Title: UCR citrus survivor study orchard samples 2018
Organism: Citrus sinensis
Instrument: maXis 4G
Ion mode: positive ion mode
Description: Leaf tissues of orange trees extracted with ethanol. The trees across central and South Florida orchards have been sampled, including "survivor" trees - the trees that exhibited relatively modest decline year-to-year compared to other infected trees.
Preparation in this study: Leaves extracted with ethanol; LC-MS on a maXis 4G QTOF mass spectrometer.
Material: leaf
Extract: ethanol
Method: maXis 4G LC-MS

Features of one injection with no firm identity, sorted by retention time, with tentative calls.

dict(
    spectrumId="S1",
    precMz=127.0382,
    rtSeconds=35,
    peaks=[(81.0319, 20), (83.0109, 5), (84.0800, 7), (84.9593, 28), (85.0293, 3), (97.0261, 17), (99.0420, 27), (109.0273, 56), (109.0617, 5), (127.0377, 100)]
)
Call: Precursor loses H2O to 109.0273, CO to 99.0420, CH2O2 to 81.0319.

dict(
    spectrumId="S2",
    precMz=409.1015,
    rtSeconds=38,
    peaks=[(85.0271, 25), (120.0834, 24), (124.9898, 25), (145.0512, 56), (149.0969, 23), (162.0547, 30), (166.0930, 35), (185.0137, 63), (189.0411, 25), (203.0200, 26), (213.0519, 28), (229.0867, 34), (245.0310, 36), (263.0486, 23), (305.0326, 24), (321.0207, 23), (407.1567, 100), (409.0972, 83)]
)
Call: Unknown.

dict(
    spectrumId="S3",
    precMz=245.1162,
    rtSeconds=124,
    peaks=[(131.0491, 18, "C9H7O+"), (132.0531, 8), (147.0446, 4, "C9H7O2+ (C6H10O lost)"), (161.0589, 6, "C10H9O2+ (C5H8O lost)"), (174.0580, 5), (185.0578, 3, "C12H9O2+ (C3H8O lost)"), (187.0417, 5), (188.0686, 6), (189.0544, 76, "C11H9O3+ (C4H8 lost)"), (190.0596, 12), (202.0592, 6), (212.0781, 3), (215.0730, 4), (227.0722, 3), (228.1011, 3), (229.0867, 11), (243.0927, 4), (245.1176, 100, "C15H17O3+ (precursor)")]
)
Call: Tentatively Osthole, COc1ccc2ccc(=O)oc2c1CC=C(C)C or a related isomer (C15H16O3, [M+H]+). Estimated probability 0.55.
Chance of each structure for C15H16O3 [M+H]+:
  34% Osthole, COc1ccc2ccc(=O)oc2c1CC=C(C)C
  5% 7-methoxy-8-(3-methylbut-3-enyl)chromen-2-one, C=C(C)CCc1c(OC)ccc2ccc(=O)oc12
  61% none of these

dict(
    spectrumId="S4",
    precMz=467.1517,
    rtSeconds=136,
    peaks=[(121.0662, 3), (127.0375, 7, "C6H7O3+"), (137.0579, 5, "C8H9O2+"), (163.0760, 5), (167.1080, 5), (181.0489, 9, "C9H9O4+"), (181.0839, 6), (191.0835, 9), (287.0888, 24, "C14H16NaO5+"), (288.0894, 3), (289.0543, 4, "C11H13O9+"), (304.0823, 9), (305.1001, 6), (325.1389, 7, "C18H22NaO4+"), (383.0945, 11), (385.1443, 4, "C16H26NaO9+ (C4H2O2 lost)"), (451.1733, 3), (467.1534, 100, "C20H28NaO11+ (precursor)")]
)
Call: Ion formula probably C20H28NaO11+. Estimated probability 0.60.

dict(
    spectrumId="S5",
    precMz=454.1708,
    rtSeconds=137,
    peaks=[(127.0372, 12), (133.0998, 9, "C10H13+"), (135.1175, 6), (167.1082, 14), (204.0648, 24, "C11H10NO3+"), (229.0859, 76, "C14H13O3+"), (232.0955, 6, "C13H14NO3+"), (246.1107, 12, "C14H16NO3+"), (274.1064, 100, "C15H16NO4+"), (275.1107, 23), (289.0585, 7), (292.1153, 20, "C15H18NO5+"), (293.1179, 6), (413.1832, 17), (436.1589, 22, "C21H26NO9+ (H2O lost)"), (452.1973, 10), (452.2339, 7), (454.1684, 53, "C21H28NO10+ (precursor)")]
)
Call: Ion formula probably C21H28NO10+. Estimated probability 0.84.

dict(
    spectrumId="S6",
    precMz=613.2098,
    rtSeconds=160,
    peaks=[(85.0279, 14, "C4H5O2+"), (129.0533, 10, "C6H9O3+"), (147.0631, 7), (153.0176, 26, "C7H5O4+"), (177.0539, 22, "C10H9O3+"), (179.0341, 4, "C9H7O4+"), (195.0279, 6, "C9H7O5+"), (207.0648, 9, "C11H11O4+"), (281.0673, 4), (303.0861, 100, "C16H15O6+"), (304.0886, 15), (345.0951, 4, "C18H17O7+"), (413.1284, 5, "C15H25O13+"), (431.1367, 4, "C15H27O14+"), (449.1446, 7, "C22H25O10+"), (465.1346, 8, "C22H25O11+"), (610.1994, 4), (613.2096, 65)]
)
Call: Likely formula C28H36O15 ([M+H]+, ion C28H37O15+). Estimated probability 0.89.

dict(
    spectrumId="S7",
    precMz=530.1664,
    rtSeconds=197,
    peaks=[(119.0494, 9, "C8H7O+"), (127.0408, 6), (144.0426, 6, "C9H6NO+"), (145.0465, 9), (147.0451, 9), (162.0548, 100, "C9H8NO2+"), (163.0577, 13), (165.0895, 10, "C10H13O2+"), (175.0375, 34, "C10H7O3+"), (201.1634, 8, "C15H21+"), (207.0645, 76, "C11H11O4+"), (208.0674, 14), (229.0490, 6, "C13H9O4+"), (259.0953, 43, "C15H15O4+"), (351.1147, 8), (369.1170, 15, "C17H21O9+"), (527.2313, 9), (528.2380, 8)]
)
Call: Likely formula C26H27NO11 ([M+H]+, ion C26H28NO11+). This scan alone may not settle the call. Estimated probability 0.90.

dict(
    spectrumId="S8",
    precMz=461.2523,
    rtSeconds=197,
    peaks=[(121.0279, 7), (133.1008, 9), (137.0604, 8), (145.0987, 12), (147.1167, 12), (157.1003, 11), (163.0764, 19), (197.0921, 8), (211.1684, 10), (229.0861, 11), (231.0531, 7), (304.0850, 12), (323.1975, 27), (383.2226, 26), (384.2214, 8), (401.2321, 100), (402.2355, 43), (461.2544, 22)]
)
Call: Precursor loses C2H4O2 to 401.2321. Fragments with one fitting formula: 157.1003 C12H13+, 147.1167 C11H15+, 133.1008 C10H13+.

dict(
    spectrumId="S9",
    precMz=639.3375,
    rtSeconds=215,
    peaks=[(121.0979, 24), (134.0604, 22), (145.0980, 22), (159.1159, 24, "C12H15+"), (163.0369, 19), (171.1157, 23, "C13H15+"), (207.0652, 74, "C11H11O4+"), (325.1057, 24, "C19H17O5+"), (343.2269, 25, "C22H31O3+"), (361.2370, 62, "C22H33O4+"), (377.6606, 40), (378.1584, 22), (423.2523, 34), (424.2656, 22), (441.2646, 54), (442.2631, 23), (459.2726, 100, "C27H39O6+"), (477.2851, 28, "C27H41O7+")]
)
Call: Ion formula probably C33H51O12+. Estimated probability 0.81.

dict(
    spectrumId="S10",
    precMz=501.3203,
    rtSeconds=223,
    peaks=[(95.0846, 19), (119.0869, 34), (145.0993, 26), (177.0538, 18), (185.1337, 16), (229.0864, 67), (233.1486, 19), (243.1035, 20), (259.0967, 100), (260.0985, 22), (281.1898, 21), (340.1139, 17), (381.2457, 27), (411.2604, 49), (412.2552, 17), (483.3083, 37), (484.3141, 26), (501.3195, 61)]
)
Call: Composition C30H45O6+; not identified further.

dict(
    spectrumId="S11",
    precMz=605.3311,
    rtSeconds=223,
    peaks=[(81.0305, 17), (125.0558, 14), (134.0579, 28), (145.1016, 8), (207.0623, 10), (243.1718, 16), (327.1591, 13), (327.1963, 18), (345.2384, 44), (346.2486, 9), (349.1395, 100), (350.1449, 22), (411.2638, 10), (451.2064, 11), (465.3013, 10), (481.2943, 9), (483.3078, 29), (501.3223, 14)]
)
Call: Fragments with one fitting formula: 145.1016 C11H13+.

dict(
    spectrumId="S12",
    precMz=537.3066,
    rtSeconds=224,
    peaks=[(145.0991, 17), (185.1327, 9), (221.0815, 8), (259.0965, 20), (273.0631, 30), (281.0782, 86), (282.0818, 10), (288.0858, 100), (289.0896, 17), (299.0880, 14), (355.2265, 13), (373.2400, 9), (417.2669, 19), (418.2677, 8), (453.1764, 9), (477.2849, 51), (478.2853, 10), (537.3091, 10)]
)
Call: Precursor loses C2H4O2 to 477.2849.

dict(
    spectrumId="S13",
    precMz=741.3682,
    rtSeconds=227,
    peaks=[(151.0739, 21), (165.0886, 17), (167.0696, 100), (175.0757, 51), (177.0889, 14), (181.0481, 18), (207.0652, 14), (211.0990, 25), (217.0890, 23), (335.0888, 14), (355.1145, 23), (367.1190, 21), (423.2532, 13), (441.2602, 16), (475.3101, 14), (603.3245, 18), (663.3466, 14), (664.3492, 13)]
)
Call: Unassigned.

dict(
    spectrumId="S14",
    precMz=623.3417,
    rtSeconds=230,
    peaks=[(121.0984, 25), (187.1466, 24, "C14H19+"), (207.0625, 100), (242.1181, 36), (281.2230, 35), (355.1141, 34), (395.2601, 42, "C19H39O8+"), (413.2648, 28, "C26H37O4+"), (419.2936, 25), (437.3040, 26, "C29H41O3+"), (447.2902, 35), (455.3157, 28, "C29H43O4+"), (465.3003, 50, "C30H41O4+"), (473.3227, 34, "C29H45O5+"), (483.3112, 75), (484.3102, 43), (501.3244, 38), (517.2784, 34, "C29H41O8+")]
)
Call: Composition C33H51O11+; not identified further. Estimated probability 0.90.

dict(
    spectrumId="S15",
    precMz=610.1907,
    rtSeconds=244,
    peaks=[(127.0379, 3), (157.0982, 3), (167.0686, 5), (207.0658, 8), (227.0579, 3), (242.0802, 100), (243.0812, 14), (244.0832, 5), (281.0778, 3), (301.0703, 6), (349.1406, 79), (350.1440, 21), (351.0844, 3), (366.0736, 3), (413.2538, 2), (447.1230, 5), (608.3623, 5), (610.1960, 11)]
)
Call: Ranked ion formulas (unconfirmed): C31H32NO12+ (score 0.29, explains 87%).

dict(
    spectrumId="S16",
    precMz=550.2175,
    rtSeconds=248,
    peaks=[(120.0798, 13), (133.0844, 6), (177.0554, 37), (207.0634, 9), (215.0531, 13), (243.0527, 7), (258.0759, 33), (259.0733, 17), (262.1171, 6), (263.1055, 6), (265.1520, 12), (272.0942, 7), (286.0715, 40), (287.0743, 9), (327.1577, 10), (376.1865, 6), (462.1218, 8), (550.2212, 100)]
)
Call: Fragments with one fitting formula: 120.0798 C8H10N+.

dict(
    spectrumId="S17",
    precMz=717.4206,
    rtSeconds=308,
    peaks=[(85.0273, 26, "C4H5O2+"), (121.1029, 29), (123.1142, 68), (127.0388, 56, "C6H7O3+"), (133.0984, 28), (137.1318, 30, "C10H17+"), (145.0497, 43, "C6H9O4+"), (161.1315, 64, "C12H17+"), (187.0594, 28, "C8H11O5+"), (217.1950, 49, "C16H25+"), (231.2101, 45, "C17H27+"), (405.3530, 27, "C23H49O5+"), (423.3614, 100, "C30H47O+"), (451.3537, 66, "C31H47O2+"), (452.3565, 26), (469.3703, 43), (699.4036, 35, "C40H59O10+ (H2O lost)"), (717.4186, 63, "C40H61O11+ (precursor)")]
)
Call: Ion formula probably C40H61O11+. Estimated probability 0.61.

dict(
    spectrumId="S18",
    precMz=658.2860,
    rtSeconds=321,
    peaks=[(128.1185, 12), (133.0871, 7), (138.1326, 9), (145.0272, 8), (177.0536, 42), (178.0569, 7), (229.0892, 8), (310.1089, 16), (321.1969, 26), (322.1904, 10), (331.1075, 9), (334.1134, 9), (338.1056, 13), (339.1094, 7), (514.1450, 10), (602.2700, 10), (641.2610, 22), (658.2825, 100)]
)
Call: Precursor loses NH3 to 641.2610.

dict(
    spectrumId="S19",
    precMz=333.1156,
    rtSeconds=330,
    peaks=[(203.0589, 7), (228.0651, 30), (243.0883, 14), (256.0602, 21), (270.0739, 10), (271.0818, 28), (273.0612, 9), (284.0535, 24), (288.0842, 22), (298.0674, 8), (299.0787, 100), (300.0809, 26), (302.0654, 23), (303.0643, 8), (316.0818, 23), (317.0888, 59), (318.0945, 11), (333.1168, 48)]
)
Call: Ion formula probably C17H18NO6+. The selected precursor is its M+1 isotope peak. Estimated probability 0.50.

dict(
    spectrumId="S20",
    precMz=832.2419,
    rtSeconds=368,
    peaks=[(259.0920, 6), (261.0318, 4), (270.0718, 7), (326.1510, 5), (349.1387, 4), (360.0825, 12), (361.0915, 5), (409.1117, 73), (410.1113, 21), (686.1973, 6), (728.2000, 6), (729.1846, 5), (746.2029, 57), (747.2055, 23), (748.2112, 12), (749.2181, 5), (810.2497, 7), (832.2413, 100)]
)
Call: Ion formula probably C41H39N5NaO13+. Estimated probability 0.71.

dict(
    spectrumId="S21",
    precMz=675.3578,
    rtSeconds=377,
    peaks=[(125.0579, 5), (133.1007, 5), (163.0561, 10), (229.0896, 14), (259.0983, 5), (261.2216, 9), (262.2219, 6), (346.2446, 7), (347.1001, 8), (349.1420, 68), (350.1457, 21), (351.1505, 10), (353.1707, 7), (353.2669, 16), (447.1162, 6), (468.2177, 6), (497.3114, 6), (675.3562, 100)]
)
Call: Fragments with one fitting formula: 133.1007 C10H13+.

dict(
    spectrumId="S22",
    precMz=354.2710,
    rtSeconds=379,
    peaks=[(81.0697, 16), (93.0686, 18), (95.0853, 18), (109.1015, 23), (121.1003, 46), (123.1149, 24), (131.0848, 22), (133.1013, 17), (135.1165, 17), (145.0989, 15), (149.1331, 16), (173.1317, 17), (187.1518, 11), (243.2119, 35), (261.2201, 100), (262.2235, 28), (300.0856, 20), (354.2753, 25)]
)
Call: Composition C21H37O4+; not identified further. The selected precursor is its M+1 isotope peak. Estimated probability 0.96.

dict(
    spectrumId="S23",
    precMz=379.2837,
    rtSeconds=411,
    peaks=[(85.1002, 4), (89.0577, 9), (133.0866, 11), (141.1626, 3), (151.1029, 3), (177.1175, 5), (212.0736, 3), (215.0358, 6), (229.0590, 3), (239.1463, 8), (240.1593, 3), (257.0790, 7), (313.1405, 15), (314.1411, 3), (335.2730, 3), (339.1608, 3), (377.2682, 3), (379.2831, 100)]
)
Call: Ion formula probably C23H39O4+.

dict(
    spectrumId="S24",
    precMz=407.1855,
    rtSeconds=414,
    peaks=[(153.0177, 38, "C7H5O4+"), (165.0195, 7), (173.0956, 15, "C12H13O+"), (179.0327, 47, "C9H7O4+"), (197.0973, 11), (199.1123, 41, "C14H15O+"), (200.1173, 8), (217.0493, 9, "C12H9O4+"), (221.0948, 7, "C16H13O+"), (229.1570, 30, "C16H21O+"), (251.0021, 14), (252.9995, 13), (254.9990, 7), (333.1106, 88, "C21H17O4+ (C4H10O lost)"), (334.1141, 16), (351.1231, 100, "C21H19O5+ (C4H8 lost)"), (352.1268, 18), (407.1850, 68, "C25H27O5+ (precursor)")]
)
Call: Tentatively Sigmoidin E, CC(C)=CCc1cc(C2CC(=O)c3c(O)cc(O)cc3O2)cc2c1OC(C)(C)C=C2 or a related isomer (C25H26O5, [M+H]+). Estimated probability 0.51.
Chance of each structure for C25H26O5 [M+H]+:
  19% Sigmoidin E, CC(C)=CCc1cc(C2CC(=O)c3c(O)cc(O)cc3O2)cc2c1OC(C)(C)C=C2
  81% none of these

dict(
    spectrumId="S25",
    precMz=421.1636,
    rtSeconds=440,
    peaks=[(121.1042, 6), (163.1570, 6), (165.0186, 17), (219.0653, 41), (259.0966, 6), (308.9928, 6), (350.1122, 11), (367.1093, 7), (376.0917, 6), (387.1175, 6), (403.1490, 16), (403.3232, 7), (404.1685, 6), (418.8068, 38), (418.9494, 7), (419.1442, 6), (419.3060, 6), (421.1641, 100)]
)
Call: Likely formula C25H24O6 ([M+H]+, ion C25H25O6+).
